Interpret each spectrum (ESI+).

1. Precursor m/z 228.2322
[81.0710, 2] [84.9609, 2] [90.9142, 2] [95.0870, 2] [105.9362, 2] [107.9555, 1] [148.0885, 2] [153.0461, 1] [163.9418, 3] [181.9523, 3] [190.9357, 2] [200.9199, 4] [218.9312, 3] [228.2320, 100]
Likely inorganic or metal-containing ion. Retention time: 2.3 min.

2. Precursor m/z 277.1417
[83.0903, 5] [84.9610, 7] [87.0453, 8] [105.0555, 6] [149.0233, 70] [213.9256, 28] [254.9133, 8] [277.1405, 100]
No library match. No formula scored well. Small ions: 105.0555 C4H9O3+, 87.0453 C4H7O2+. Retention time: 2.7 min.

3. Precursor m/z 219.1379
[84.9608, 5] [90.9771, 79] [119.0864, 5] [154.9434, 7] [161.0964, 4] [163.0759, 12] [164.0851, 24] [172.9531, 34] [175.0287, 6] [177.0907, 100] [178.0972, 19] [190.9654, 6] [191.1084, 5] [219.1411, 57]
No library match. No formula scored well. Losses from the precursor: C3H6 to 177.0907, C4H8 to 163.0759. Retention time: 2.7 min.

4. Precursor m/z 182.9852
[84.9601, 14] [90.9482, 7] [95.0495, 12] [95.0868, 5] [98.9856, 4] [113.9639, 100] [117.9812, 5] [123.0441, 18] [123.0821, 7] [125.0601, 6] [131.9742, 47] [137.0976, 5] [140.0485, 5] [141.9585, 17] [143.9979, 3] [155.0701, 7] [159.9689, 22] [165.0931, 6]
Reads as iron adduct ion (FeC5H7N2O2+). Retention time: 2.8 min.

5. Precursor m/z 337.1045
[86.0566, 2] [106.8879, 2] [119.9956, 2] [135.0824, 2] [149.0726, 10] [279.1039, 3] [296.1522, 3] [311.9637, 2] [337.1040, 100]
The ion is C18H18NaO5+. This ion alone may not settle the call. Retention time: 2.8 min.

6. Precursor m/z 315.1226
[95.0502, 1] [105.0338, 20] [C7H5O+] [149.0596, 100] [C9H9O2+] [150.0522, 2] [150.0631, 11] [232.9315, 1] [250.9401, 3] [273.3208, 1]
[M+H]+ of C18H18O5; best candidate, uncertain: Diethylene glycol dibenzoate, O=C(OCCOCCOC(=O)c1ccccc1)c1ccccc1. Retention time: 2.7 min.
Possible structures for C18H18O5 [M+H]+ (probability): Diethylene glycol dibenzoate, O=C(OCCOCCOC(=O)c1ccccc1)c1ccccc1, p=52%; other, p=48%

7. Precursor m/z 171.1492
[79.0548, 17] [C6H7+] [81.0704, 18] [C6H9+] [83.0504, 7] [83.0860, 61] [C6H11+] [88.9539, 10] [89.0714, 71] [C3H9N2O+] [89.9403, 12] [97.1016, 93] [C7H13+] [98.1049, 8] [107.0858, 21] [C8H11+] [107.9520, 9] [122.0193, 19] [125.0961, 29] [C8H13O+] [125.9611, 13] [130.9664, 23] [148.9769, 58] [150.0141, 39] [171.1490, 100] [C9H19N2O+ (precursor)]
Likely formula C9H18N2O ([M+H]+, ion C9H19N2O+). Retention time: 2.8 min.
Possible structures for C9H18N2O [M+H]+ (probability): 1-Cyclohexyl-3-ethylurea, CCNC(=O)NC1CCCCC1, p=12%; other, p=88%

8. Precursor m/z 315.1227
[105.0338, 18] [C7H5O+] [106.0376, 1] [149.0596, 100] [C9H9O2+] [150.0630, 12] [150.8323, 1] [189.0231, 1] [232.9320, 2]
[M+H]+ of C18H18O5; best candidate, uncertain: Diethylene glycol dibenzoate, O=C(OCCOCCOC(=O)c1ccccc1)c1ccccc1. Retention time: 2.4 min.
Possible structures for C18H18O5 [M+H]+ (probability): Diethylene glycol dibenzoate, O=C(OCCOCCOC(=O)c1ccccc1)c1ccccc1, p=52%; other, p=48%

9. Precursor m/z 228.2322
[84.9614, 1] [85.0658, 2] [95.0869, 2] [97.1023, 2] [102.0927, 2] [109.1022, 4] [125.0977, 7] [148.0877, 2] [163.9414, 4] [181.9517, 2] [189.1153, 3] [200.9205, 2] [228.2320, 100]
The ion is C14H30NO+. A better scan would help confirm this. Retention time: 2.8 min.

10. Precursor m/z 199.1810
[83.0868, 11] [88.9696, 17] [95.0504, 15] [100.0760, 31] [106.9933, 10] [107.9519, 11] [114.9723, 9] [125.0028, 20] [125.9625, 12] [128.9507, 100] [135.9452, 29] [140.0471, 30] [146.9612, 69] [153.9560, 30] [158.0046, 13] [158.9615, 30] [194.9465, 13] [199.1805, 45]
Tentative composition C11H23N2O+. The call may need more than this one scan. Some main peaks are unassigned, so the spectrum may be mixed. Retention time: 2.6 min.

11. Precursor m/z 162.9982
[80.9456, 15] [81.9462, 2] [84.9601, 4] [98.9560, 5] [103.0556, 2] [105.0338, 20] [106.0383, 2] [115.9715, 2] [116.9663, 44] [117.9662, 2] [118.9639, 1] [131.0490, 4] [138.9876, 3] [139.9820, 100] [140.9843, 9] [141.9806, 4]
Likely inorganic or metal-containing ion. Retention time: 2.5 min.

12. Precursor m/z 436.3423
[149.0231, 100] [C8H5O3+] [150.0284, 12] [167.0341, 19] [C8H7O4+] [175.1420, 2] [216.7698, 2] [263.3177, 2] [285.9515, 3]
Likely formula C26H42O4 ([M+NH4]+, ion C26H46NO4+). Likely class: Benzene and substituted derivatives. Retention time: 2.8 min.
Possible structures for C26H42O4 [M+NH4]+ (probability): Dinonyl phthalate, CCCCCCCCCOC(=O)c1ccccc1C(=O)OCCCCCCCCC, p=10%; dinonan-2-yl benzene-1,3-dicarboxylate, CCCCCCCC(C)OC(=O)c1cccc(C(=O)OC(C)CCCCCCC)c1, p=3%; Di(2,6-dimethyl-4-heptyl) phthalate, CC(C)CC(CC(C)C)OC(=O)c1ccccc1C(=O)OC(CC(C)C)CC(C)C, p=3%; other, p=84%

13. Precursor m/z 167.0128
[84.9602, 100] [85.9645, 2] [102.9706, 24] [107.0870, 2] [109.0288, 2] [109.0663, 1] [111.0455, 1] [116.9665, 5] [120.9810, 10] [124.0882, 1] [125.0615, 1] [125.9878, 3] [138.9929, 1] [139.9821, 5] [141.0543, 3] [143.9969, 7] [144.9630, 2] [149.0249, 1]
Likely inorganic or metal-containing ion. Retention time: 2.3 min.

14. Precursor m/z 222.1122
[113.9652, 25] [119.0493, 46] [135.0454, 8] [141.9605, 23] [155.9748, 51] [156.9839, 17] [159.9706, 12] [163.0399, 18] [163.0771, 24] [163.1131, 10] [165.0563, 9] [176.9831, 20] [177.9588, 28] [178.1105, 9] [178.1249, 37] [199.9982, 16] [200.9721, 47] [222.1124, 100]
The ion is C12H16NO3+. Some main peaks are unassigned, so the spectrum may be mixed. Retention time: 2.3 min.

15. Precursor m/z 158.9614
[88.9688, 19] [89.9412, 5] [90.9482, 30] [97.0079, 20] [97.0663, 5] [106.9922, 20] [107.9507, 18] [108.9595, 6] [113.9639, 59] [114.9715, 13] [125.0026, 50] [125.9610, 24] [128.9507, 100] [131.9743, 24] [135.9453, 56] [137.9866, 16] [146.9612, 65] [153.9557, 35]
Likely inorganic or metal-containing ion. Retention time: 2.3 min.

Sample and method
Organism or sample type: Homo sapiens
MS platform: Q Exactive
Preparation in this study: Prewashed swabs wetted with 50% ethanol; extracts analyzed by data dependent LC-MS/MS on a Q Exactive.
Extract: 50% ethanol swab
Material: skin and surface swab
Project: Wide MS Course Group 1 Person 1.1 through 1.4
